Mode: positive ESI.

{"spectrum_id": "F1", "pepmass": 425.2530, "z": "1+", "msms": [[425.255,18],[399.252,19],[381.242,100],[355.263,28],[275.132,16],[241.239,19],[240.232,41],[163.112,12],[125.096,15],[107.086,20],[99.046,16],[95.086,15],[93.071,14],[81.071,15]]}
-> Best ion formula, uncertain: C23H37O7+. This scan alone may not settle the call. Some main peaks are unassigned, so the spectrum may be mixed. RT 4.3 min.

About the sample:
Listed for the study as a whole: Homo sapiens, environmental samples
Mass spectrometer: Orbitrap (Q-Exactive)
Preparation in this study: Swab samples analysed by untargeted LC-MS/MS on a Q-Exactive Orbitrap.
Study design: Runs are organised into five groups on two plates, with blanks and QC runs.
Material: swab
Repository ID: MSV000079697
